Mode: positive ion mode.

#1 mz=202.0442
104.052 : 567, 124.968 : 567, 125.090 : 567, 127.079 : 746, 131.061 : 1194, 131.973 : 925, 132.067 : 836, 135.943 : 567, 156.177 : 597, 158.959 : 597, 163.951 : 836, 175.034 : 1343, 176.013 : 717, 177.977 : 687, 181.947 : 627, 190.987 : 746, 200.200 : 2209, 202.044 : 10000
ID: Neutral losses: HCN to 175.034. Ion formula probably C10H8N3S+. Observed at 54 s.

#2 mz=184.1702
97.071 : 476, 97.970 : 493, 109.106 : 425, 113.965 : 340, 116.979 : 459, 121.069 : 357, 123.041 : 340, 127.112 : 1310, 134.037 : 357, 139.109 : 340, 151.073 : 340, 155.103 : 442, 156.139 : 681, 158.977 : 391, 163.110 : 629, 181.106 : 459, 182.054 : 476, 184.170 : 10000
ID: Neutral losses: C2H4 to 156.139. Main product ions: 156.139 C9H18NO+, 127.112 C8H15O+. Ion formula probably C11H22NO+. Observed at 190 s.

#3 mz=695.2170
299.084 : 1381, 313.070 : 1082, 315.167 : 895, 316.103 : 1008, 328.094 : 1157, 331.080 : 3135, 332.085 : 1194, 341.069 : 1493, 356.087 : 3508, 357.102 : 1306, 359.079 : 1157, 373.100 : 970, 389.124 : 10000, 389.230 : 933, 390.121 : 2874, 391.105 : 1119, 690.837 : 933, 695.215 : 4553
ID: Ion formula probably C32H39O17+. Confidence 0.84. Observed at 222 s.

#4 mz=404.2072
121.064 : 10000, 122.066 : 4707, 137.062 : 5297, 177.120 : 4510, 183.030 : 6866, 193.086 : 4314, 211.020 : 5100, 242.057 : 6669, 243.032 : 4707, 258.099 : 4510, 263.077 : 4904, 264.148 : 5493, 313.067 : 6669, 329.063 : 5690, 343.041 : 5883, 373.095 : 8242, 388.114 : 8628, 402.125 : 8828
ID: Ion formula probably C22H30NO6+. This ion alone may not settle the call. Observed at 283 s.

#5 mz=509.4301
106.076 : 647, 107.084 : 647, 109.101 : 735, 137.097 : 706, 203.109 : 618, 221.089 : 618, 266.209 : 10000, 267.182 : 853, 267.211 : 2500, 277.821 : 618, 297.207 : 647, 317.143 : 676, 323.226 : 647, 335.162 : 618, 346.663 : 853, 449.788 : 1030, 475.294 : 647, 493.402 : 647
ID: Ion formula probably C28H58N2NaO4+. This ion alone may not settle the call. Confidence 0.67. Observed at 317 s.

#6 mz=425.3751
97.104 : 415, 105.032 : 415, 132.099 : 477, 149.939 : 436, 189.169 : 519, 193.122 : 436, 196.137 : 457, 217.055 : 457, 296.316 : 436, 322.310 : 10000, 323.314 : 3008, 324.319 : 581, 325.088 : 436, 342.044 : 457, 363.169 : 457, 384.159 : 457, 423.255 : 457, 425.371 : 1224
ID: [M+H]+ of C25H48N2O3; a weak lead is CCCCCCCCC=CCCCCCCCC(=O)NCCC[N+](C)(C)CC(=O)[O-] or something close to it. Confidence 0.64. Observed at 361 s.
Structure candidates for C25H48N2O3 [M+H]+, most likely first: CCCCCCCCC=CCCCCCCCC(=O)NCCC[N+](C)(C)CC(=O)[O-]: 0.64 | other: 0.36

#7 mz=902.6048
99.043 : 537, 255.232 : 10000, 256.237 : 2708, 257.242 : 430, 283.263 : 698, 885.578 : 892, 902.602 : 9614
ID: Ion formula probably C42H89NNaO17+. This ion alone may not settle the call. Confidence 0.56. Observed at 406 s.

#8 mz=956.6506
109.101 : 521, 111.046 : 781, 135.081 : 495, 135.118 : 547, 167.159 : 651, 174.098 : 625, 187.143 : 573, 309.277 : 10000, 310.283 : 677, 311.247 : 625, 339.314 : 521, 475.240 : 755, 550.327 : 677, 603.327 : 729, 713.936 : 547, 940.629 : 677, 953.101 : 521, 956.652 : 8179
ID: Ion formula probably C50H96NNaO12P+. This ion alone may not settle the call. Confidence 0.65. Observed at 450 s.

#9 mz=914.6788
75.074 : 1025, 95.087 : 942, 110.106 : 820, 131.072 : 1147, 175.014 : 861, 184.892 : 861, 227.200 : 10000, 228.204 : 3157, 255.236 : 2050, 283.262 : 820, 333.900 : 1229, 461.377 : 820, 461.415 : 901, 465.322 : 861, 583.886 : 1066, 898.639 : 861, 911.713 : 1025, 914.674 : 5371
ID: Ion formula probably C54H92NO10+. This ion alone may not settle the call. Confidence 0.81. Observed at 528 s.

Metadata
Source: Homo sapiens
Instrument: maXis
Preparation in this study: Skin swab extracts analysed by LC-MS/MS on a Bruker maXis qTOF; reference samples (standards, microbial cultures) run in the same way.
Material: skin swab
Project: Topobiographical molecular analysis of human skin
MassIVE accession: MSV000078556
